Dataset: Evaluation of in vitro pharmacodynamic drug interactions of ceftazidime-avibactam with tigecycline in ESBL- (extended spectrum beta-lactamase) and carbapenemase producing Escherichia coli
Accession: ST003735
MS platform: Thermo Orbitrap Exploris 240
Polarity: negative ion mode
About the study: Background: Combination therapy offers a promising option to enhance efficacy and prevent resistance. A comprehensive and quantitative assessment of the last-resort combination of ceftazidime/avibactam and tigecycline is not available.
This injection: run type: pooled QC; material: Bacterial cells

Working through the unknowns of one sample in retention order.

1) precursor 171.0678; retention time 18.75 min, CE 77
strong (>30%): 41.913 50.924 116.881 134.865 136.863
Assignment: Ion formula C9H7N4-; adduct and structure open. A better scan would help confirm this. Much of the strong signal is not assigned to this ion. The spectrum may be mixed.

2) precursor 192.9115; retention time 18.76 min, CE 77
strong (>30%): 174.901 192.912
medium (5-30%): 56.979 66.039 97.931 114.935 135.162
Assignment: Reads as inorganic or metal-containing ion. A better scan would help confirm this. Estimated probability 0.78.

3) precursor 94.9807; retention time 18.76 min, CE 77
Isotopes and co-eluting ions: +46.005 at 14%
strong (>30%): 76.970 [CHO2S-] 94.981 [CH3O3S- precursor]
medium (5-30%): 41.999 68.014
weak (<5%): 44.014
Assignment: Ion formula CH3O3S-; adduct and structure open. A better scan would help confirm this. Estimated probability 0.98.
Candidates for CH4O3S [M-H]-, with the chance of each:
- Methanesulfonic acid, CS(=O)(=O)O: 0.26
- C=S(=O)(O)O: 0.05
- hydroxymethanesulfinic acid, O=S(O)CO: 0.03
- something else: 0.66

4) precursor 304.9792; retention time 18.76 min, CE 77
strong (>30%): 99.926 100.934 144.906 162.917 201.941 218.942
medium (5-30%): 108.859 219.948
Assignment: Reads as inorganic or metal-containing ion. Estimated probability 0.80.

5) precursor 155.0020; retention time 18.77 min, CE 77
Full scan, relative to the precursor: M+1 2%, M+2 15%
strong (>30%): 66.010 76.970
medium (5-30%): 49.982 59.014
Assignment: Ion formula probably C3H7O5S-. A better scan would help confirm this.

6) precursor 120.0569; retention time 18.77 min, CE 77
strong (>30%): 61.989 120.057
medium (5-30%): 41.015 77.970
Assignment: Ion formula C6H6N3-; adduct and structure open. A better scan would help confirm this. The spectrum may be mixed.

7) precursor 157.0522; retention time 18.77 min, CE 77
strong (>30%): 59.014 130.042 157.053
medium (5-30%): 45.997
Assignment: Ion formula C8H5N4-; adduct and structure open. A better scan would help confirm this. The spectrum may be mixed.

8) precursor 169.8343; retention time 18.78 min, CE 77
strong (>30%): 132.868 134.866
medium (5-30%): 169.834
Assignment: Reads as inorganic or metal-containing ion. A better scan would help confirm this. Estimated probability 0.78.

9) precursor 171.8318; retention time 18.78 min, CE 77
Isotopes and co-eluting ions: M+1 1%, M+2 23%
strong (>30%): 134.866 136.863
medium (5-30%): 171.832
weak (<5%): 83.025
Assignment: Reads as inorganic or metal-containing ion. A better scan would help confirm this. Estimated probability 0.78.

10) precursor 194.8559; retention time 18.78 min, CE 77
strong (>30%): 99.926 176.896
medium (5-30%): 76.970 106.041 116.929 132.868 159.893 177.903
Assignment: Reads as inorganic or metal-containing ion. Estimated probability 0.80. The spectrum may be mixed.

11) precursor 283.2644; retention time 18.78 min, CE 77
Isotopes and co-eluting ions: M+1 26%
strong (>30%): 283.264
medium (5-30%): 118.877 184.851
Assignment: Ion formula probably C18H35O2-. A better scan would help confirm this.

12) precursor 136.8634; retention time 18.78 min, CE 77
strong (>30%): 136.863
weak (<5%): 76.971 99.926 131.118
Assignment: Reads as inorganic or metal-containing ion. A better scan would help confirm this. Estimated probability 0.78.

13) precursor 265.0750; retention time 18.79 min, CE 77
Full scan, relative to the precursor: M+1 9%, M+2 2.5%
strong (>30%): 59.014 [C2H3O2-]
medium (5-30%): 60.962 79.958 85.030 [C4H5O2-] 96.960 [HO4S-] 170.805
Assignment: Ion formula C10H17O6S-; adduct and structure open. A better scan would help confirm this. Estimated probability 0.91.

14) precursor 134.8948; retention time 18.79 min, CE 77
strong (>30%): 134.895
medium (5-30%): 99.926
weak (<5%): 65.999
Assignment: Reads as inorganic or metal-containing ion. A better scan would help confirm this. Estimated probability 0.78. The spectrum may be mixed.

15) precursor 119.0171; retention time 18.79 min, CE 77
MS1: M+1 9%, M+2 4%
strong (>30%): 76.970 [CHO2S-] 119.017 [C4H7O2S- precursor]
medium (5-30%): 59.967 60.975 [CHOS-] 94.981 101.006 [C4H5OS-]
Assignment: Ion formula probably C4H7O2S-. Estimated probability 0.51.

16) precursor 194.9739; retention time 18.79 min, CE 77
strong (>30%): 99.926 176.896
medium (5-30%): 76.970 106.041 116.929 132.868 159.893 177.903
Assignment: Reads as inorganic or metal-containing ion. Estimated probability 0.80. The spectrum may be mixed.

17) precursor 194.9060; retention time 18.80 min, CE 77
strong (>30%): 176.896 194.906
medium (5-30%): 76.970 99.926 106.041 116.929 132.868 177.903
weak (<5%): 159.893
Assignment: Reads as inorganic or metal-containing ion. Estimated probability 0.80.

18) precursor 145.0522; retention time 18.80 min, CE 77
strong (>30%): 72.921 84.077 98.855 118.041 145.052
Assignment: C7H5N4-; most likely C7H6N4 as [M-H]-. No structure assigned.

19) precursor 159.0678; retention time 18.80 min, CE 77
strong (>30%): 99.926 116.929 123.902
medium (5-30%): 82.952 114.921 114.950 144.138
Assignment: Reads as inorganic or metal-containing ion. Estimated probability 0.80. The spectrum may be mixed.

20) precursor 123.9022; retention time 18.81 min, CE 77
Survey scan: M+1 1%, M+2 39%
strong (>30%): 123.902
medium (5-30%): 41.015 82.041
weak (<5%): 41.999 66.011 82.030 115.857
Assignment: Formula: undetermined. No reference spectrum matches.

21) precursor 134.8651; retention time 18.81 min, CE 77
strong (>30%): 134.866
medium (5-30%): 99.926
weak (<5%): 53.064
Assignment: Reads as inorganic or metal-containing ion. A better scan would help confirm this. Estimated probability 0.78. The spectrum may be mixed.

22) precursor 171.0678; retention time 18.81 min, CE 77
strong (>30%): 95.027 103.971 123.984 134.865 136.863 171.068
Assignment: Ion formula C9H7N4-; adduct and structure open. A better scan would help confirm this. Much of the strong signal is not assigned to this ion. The spectrum may be mixed.

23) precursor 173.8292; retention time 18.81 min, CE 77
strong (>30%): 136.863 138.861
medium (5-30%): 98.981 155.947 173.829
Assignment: Reads as inorganic or metal-containing ion. Estimated probability 0.80.

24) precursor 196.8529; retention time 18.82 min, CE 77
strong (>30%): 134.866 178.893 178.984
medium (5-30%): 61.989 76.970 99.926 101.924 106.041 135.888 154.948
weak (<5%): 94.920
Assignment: Reads as inorganic or metal-containing ion. Estimated probability 0.80. The spectrum may be mixed.

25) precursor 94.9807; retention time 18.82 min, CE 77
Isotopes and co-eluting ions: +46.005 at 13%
strong (>30%): 76.970 [CHO2S-] 94.981 [CH3O3S- precursor]
weak (<5%): 41.999 59.967 68.015
Assignment: Ion formula CH3O3S-; adduct and structure open. A better scan would help confirm this. Estimated probability 0.98.
Candidates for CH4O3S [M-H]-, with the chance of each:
- Methanesulfonic acid, CS(=O)(=O)O: 0.26
- C=S(=O)(O)O: 0.05
- hydroxymethanesulfinic acid, O=S(O)CO: 0.03
- something else: 0.66
